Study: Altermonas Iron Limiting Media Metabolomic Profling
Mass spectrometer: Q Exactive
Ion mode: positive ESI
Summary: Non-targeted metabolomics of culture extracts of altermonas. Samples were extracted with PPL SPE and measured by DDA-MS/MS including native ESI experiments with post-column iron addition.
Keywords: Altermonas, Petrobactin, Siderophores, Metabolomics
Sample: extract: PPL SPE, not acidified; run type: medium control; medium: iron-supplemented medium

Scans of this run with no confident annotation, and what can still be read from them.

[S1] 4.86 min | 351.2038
192.1132|100 [C10H14N3O+] 174.1026|18 [C10H12N3+] 206.1289|10 [C11H16N3O+] 220.1084|8 [C11H14N3O2+] 139.0502|5 [C6H7N2O2+] 86.0969|4 [C5H12N+]
Annotation: Best ion formula, uncertain: C17H27N4O4+. Estimated probability 0.51.

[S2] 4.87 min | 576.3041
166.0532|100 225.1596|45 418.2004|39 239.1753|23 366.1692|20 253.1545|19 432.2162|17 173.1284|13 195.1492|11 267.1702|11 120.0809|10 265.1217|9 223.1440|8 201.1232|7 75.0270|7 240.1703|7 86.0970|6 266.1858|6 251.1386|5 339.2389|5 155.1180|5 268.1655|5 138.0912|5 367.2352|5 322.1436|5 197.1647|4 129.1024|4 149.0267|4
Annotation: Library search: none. No confident formula. By mass alone: 155.1180 C8H15N2O+, 120.0809 C8H10N+, 86.0970 C5H12N+.

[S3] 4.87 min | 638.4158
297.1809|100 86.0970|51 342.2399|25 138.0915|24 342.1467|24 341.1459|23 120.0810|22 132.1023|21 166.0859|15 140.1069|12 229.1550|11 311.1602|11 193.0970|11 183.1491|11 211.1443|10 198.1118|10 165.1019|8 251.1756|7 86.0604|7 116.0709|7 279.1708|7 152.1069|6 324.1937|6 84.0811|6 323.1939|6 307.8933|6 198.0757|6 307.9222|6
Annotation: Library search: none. Formula candidates: C37H56N3O6+ (score 0.13, explains 94%). By mass alone: 138.0915 C8H12NO+, 132.1023 C6H14NO2+, 120.0810 C8H10N+, 116.0709 C5H10NO2+, 86.0970 C5H12N+, 86.0604 C4H8NO+, 84.0811 C5H10N+.

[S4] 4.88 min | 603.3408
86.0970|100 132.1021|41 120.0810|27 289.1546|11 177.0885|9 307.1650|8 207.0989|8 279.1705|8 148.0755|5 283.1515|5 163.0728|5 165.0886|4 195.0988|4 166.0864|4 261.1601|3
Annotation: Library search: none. No confident formula. By mass alone: 132.1021 C6H14NO2+, 120.0810 C8H10N+, 86.0970 C5H12N+.

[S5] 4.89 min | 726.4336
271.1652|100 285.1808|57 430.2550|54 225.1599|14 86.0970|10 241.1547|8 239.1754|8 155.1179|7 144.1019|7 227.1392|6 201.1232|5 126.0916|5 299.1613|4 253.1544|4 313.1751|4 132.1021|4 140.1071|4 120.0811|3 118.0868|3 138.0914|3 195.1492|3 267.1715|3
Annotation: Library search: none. Formula candidates: C40H60N3O9+ (score 0.08, explains 100%). By mass alone: 155.1179 C8H15N2O+, 144.1019 C7H14NO2+, 86.0970 C5H12N+.

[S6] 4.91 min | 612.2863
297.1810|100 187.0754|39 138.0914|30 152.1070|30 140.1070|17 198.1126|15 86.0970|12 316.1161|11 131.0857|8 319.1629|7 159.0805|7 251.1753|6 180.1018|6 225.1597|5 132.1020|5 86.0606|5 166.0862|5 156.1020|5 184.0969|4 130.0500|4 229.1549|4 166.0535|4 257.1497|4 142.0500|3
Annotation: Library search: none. No confident formula. By mass alone: 152.1070 C9H14NO+, 140.1070 C8H14NO+, 138.0914 C8H12NO+, 132.1020 C6H14NO2+, 131.0857 C10H11+, 86.0970 C5H12N+.

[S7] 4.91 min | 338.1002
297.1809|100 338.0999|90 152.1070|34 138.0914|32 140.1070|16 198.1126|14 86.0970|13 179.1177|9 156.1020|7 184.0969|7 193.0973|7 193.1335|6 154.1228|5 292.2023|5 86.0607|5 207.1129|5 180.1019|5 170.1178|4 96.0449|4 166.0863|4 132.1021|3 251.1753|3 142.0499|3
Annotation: The ion is C17H17NNaO5+. This ion alone may not settle the call.

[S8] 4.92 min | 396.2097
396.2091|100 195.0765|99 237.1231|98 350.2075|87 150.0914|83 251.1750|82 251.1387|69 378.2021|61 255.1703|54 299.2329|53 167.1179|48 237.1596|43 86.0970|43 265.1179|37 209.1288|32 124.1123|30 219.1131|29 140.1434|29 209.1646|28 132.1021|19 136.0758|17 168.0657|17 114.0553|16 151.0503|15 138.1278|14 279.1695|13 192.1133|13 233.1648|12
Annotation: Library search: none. No confident formula. By mass alone: 168.0657 C8H10NO3+, 167.1179 C9H15N2O+, 150.0914 C9H12NO+, 140.1434 C9H18N+, 138.1278 C9H16N+, 136.0758 C8H10NO+, 132.1021 C6H14NO2+, 124.1123 C8H14N+, 114.0553 C5H8NO2+, 86.0970 C5H12N+.
